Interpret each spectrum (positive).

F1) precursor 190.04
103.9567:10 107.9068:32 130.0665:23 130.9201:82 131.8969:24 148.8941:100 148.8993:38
Likely inorganic or metal-containing ion. Elutes at 539 s.

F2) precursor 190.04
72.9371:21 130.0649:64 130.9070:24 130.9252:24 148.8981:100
Likely inorganic or metal-containing ion. This scan alone may not settle the call. Elutes at 542 s.

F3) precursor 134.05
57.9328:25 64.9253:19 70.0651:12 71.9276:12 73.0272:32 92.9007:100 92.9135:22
Likely inorganic or metal-containing ion. Elutes at 542 s.

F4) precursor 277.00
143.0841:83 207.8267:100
Likely inorganic or metal-containing ion. This scan alone may not settle the call. Elutes at 540 s.

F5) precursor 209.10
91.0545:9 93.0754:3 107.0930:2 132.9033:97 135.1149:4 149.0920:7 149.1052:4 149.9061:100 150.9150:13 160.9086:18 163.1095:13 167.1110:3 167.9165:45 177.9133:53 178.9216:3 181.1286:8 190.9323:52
Likely inorganic or metal-containing ion. Elutes at 541 s.

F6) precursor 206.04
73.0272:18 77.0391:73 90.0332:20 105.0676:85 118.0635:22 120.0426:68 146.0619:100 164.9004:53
Likely inorganic or metal-containing ion. This scan alone may not settle the call. Elutes at 539 s.

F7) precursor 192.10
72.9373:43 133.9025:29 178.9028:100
Likely inorganic or metal-containing ion. This scan alone may not settle the call. Elutes at 540 s.

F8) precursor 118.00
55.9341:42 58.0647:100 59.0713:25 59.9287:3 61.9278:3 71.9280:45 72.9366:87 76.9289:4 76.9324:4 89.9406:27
Likely inorganic or metal-containing ion. Elutes at 540 s.

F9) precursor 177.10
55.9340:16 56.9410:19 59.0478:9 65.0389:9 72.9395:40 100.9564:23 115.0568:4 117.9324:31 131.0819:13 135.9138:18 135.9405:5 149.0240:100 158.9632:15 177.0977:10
Likely inorganic or metal-containing ion. This scan alone may not settle the call. Elutes at 540 s.

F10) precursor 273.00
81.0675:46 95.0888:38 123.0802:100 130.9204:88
Likely inorganic or metal-containing ion. This scan alone may not settle the call. Elutes at 541 s.

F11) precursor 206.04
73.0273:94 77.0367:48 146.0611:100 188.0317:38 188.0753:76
Likely inorganic or metal-containing ion. This scan alone may not settle the call. Elutes at 542 s.

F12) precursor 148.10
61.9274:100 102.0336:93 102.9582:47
Likely inorganic or metal-containing ion. This scan alone may not settle the call. Elutes at 542 s.

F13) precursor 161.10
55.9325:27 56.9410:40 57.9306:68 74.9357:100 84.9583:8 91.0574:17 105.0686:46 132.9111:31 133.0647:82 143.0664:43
Likely inorganic or metal-containing ion. This scan alone may not settle the call. Elutes at 540 s.

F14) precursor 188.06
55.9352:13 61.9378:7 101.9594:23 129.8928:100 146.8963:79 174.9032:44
Likely inorganic or metal-containing ion. Elutes at 539 s.

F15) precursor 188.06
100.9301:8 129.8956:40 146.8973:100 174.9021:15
Likely inorganic or metal-containing ion. Elutes at 542 s.

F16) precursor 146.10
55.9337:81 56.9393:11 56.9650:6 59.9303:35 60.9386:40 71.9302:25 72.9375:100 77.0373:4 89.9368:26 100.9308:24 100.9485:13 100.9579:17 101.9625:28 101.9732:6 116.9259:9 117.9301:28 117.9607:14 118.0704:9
Likely inorganic or metal-containing ion. Elutes at 540 s.

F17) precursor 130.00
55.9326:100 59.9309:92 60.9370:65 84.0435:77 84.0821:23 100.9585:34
Likely inorganic or metal-containing ion. This scan alone may not settle the call. Elutes at 541 s.

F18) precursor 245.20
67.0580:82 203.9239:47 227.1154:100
Likely inorganic or metal-containing ion. This scan alone may not settle the call. Elutes at 541 s.

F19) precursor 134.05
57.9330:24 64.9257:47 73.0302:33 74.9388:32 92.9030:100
Likely inorganic or metal-containing ion. This scan alone may not settle the call. Elutes at 539 s.

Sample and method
Source: Mus musculus
MS platform: ABI Sciex 5600 TripleTOF
Material: serum
Genotype: Ahr heterozygous (Ahr+/-)
Treatment: none (chow diet)
Sample: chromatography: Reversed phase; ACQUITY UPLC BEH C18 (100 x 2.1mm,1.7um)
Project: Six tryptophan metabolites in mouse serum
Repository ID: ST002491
